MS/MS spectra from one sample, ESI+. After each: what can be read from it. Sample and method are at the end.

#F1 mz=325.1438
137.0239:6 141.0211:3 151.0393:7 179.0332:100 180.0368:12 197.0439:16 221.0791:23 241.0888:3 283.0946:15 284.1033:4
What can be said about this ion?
Main product ions: 283.0946 C17H15O4+, 179.0332 C9H7O4+, 151.0393 C8H7O3+, 137.0239 C7H5O3+. Ion formula probably C20H21O4+. tR 8.4 min.

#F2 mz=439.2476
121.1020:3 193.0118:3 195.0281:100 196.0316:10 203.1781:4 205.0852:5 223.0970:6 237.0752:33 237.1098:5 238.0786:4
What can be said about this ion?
Ion formula probably C27H35O5+. tR 8.4 min.

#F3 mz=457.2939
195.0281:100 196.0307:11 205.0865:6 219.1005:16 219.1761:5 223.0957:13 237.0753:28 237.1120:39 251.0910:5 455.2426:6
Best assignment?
Ion C28H41O5+, likely [M+H]+ of C28H40O5; structure open. Likely class: Prenol lipids. tR 8.5 min.

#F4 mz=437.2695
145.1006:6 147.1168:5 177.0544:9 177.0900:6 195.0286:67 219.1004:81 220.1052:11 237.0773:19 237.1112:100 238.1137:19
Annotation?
Small ions: 147.1168 C11H15+, 145.1006 C11H13+. No confident formula. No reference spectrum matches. tR 8.5 min.

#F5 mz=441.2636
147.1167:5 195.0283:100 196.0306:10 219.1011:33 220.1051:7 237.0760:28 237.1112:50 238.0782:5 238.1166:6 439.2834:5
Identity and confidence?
Assigned ions: 237.1112 C13H17O4+, 237.0760 C12H13O5+, 219.1011 C13H15O3+, 195.0283 C9H7O5+. Ion C27H37O5+, likely [M+H]+ of C27H36O5; structure open. tR 8.6 min.
Chance of each structure: CC(C)CC1c2c(O)c(C=O)c(O)c(C=O)c2OC23CCC1(C)C2C1C(CC3C)C1(C)C as [M+H]+: 17%; CCCC1c2c(O)c(C=O)c(O)c(C=O)c2OC2(C)CCC3C(C=C(C)CCC12)C3(C)C as [M+H]+: 16%; CC(C)CC(c1c(O)c(C=O)c(O)c(C=O)c1O)C1CCC(C)(O)C2C1CCC1C2C1(C)C as [M+H-H2O]+: 6%; C=C1CCC2C(C3C1CCC3(C)Cc1c(O)c(C=O)c(O)c(C(=O)CCC)c1O)C2(C)C as [M+H]+: 3%; other: 58%

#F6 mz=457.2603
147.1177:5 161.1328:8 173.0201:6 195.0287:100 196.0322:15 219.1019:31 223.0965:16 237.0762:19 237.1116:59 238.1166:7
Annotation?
Peaks explained: 237.1116 C13H17O4+, 195.0287 C9H7O5+. Ion formula probably C27H37O6+. tR 8.6 min.

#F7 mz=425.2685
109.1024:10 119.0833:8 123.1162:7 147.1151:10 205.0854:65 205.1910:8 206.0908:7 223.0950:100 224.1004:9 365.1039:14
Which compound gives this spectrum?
Small ions: 123.1162 C9H15+. No confident formula. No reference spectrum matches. tR 8.8 min.

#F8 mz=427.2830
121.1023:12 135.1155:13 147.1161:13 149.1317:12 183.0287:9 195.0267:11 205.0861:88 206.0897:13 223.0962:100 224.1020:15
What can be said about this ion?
Fragments: 223.0962 C12H15O4+, 205.0861 C12H13O3+. Ion formula probably C27H39O4+. tR 8.8 min.

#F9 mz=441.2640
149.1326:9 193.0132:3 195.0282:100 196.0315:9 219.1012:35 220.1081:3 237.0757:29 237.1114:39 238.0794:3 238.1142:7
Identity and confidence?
Fragments: 237.1114 C13H17O4+, 195.0282 C9H7O5+. Ion C27H37O5+, likely [M+H]+ of C27H36O5; structure open. tR 9.3 min.
Chance of each structure: CC(C)CC1c2c(O)c(C=O)c(O)c(C=O)c2OC23CCC1(C)C2C1C(CC3C)C1(C)C as [M+H]+: 17%; CCCC1c2c(O)c(C=O)c(O)c(C=O)c2OC2(C)CCC3C(C=C(C)CCC12)C3(C)C as [M+H]+: 16%; CC(C)CC(c1c(O)c(C=O)c(O)c(C=O)c1O)C1CCC(C)(O)C2C1CCC1C2C1(C)C as [M+H-H2O]+: 6%; C=C1CCC2C(C3C1CCC3(C)Cc1c(O)c(C=O)c(O)c(C(=O)CCC)c1O)C2(C)C as [M+H]+: 3%; other: 58%

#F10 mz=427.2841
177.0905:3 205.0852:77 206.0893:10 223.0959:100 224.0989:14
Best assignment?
Main product ions: 223.0959 C12H15O4+, 205.0852 C12H13O3+. Ion formula probably C27H39O4+. tR 9.4 min.

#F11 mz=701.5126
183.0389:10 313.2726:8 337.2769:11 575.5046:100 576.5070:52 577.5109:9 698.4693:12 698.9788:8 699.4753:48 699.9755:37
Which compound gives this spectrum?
Fragment formulas: 575.5046 C37H67O4+, 313.2726 C19H37O3+. [M+H]+ of C39H73O8P; a weak lead is 1-palmitoyl-2-linoleoyl-glycero-3-phosphoethanol, CCCCCC=CCC=CCCCCCCCC(=O)OC(COC(=O)CCCCCCCCCCCCCCC)COP(=O)(O)OCC or something close to it. tR 9.6 min.

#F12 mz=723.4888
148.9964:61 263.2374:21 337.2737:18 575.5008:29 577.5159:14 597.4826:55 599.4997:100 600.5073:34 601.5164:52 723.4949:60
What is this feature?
Fragments: 599.4997 C37H68NaO4+, 148.9964 C2H7NaO4P+. [M+Na]+ of C39H73O8P; a weak lead is 1-palmitoyl-2-linoleoyl-glycero-3-phosphoethanol, CCCCCC=CCC=CCCCCCCCC(=O)OC(COC(=O)CCCCCCCCCCCCCCC)COP(=O)(O)OCC or something close to it. tR 9.9 min.

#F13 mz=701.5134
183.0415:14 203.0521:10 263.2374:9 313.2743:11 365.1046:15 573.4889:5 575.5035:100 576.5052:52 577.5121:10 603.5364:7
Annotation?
Main product ions: 575.5035 C37H67O4+, 313.2743 C19H37O3+, 263.2374 C18H31O+, 183.0415 C5H12O5P+. [M+H]+ of C39H73O8P; a weak lead is 1-palmitoyl-2-linoleoyl-glycero-3-phosphoethanol, CCCCCC=CCC=CCCCCCCCC(=O)OC(COC(=O)CCCCCCCCCCCCCCC)COP(=O)(O)OCC or something close to it. Likely class: Glycerophospholipids. tR 10.3 min.
Chance of each structure for C39H73O8P [M+H]+: 1-palmitoyl-2-linoleoyl-glycero-3-phosphoethanol, CCCCCC=CCC=CCCCCCCCC(=O)OC(COC(=O)CCCCCCCCCCCCCCC)COP(=O)(O)OCC: 54%; CCCCCC=CCC=CCCCCCCCC(=O)OCC(COP(=O)(O)OCC)OC(=O)CCCCCCCCCCCCCCC: 13%; CCCCCC=CCC=CCCCCCCCC(=O)OC(COC(=O)C(C)CCCCCCCCCCCCC)COP(=O)(O)OCC: 3%; other: 30%

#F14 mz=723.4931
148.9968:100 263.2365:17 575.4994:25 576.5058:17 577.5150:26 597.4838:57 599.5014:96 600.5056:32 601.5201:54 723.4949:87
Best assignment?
Composition C41H72O8P+; not identified further. A better scan would help confirm this. tR 10.5 min.

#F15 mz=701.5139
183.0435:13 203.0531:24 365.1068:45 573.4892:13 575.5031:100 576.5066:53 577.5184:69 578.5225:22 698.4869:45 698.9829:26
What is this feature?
Peaks explained: 577.5184 C37H69O4+, 575.5031 C37H67O4+. [M+H]+ of C39H73O8P; a weak lead is CCCCCC=CCC=CCCCCCCCC(=O)OCC(COP(=O)(O)OCC)OC(=O)CCCCCCCCCCCCCCC or something close to it. tR 10.8 min.

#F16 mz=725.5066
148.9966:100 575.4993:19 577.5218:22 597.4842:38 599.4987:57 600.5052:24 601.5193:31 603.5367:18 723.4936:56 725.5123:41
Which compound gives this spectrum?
Ion C39H75NaO8P+, likely [M+Na]+ of C39H75O8P; structure open. Likely class: Glycerophospholipids. tR 10.8 min.
Chance of each structure for C39H75O8P [M+Na]+: 1-palmitoyl-2-oleoyl-glycero-3-phosphoethanol, CCCCCCCCC=CCCCCCCCC(=O)OC(COC(=O)CCCCCCCCCCCCCCC)COP(=O)(O)OCC: 30%; CCCCCCCCC=CCCCCCCCC(=O)OCC(COP(=O)(O)OCC)OC(=O)CCCCCCCCCCCCCCC: 11%; other: 59%

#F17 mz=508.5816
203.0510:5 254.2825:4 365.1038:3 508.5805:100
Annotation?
Composition C35H74N+; not identified further. A better scan would help confirm this. tR 11.3 min.

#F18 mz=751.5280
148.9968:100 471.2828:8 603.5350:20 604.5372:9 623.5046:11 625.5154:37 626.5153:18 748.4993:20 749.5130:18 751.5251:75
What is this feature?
Main product ions: 603.5350 C39H71O4+, 471.2828 C23H45NaO6P+, 148.9968 C2H7NaO4P+. Ion C41H77NaO8P+, likely [M+Na]+ of C41H77O8P; structure open. Likely class: Glycerophospholipids. tR 11.5 min.
Chance of each structure for C41H77O8P [M+Na]+: CCCCCCCCC=CCCCCCCCC(=O)OCC(COP(=O)(O)OCC)OC(=O)CCCCCCCC=CCCCCCCCC: 30%; CCCCCCCCC=CCCCCCCCC(=O)OCC(COP(=O)(OC)OC)OC(=O)CCCCCCCC=CCCCCCCCC: 7%; other: 63%

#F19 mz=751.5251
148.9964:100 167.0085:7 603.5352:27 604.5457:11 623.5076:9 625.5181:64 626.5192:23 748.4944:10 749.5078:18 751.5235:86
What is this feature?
Ion C41H77NaO8P+, likely [M+Na]+ of C41H77O8P; structure open. Likely class: Glycerophospholipids. tR 12.1 min.
Chance of each structure for C41H77O8P [M+Na]+: CCCCCCCCC=CCCCCCCCC(=O)OCC(COP(=O)(O)OCC)OC(=O)CCCCCCCC=CCCCCCCCC: 30%; CCCCCCCCC=CCCCCCCCC(=O)OCC(COP(=O)(OC)OC)OC(=O)CCCCCCCC=CCCCCCCCC: 7%; other: 63%

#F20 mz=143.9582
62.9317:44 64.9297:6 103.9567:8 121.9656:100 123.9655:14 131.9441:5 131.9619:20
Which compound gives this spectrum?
Reads as inorganic or metal-containing ion. tR 12.9 min.

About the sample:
Source given for the study: food metagenome
Mass spectrometer: maXis
Method: dilution 1x
Treatment: raw
Extract: ethanol
Material: Red Guava
Study: GFOP - Food - Plate16 fruit/veg
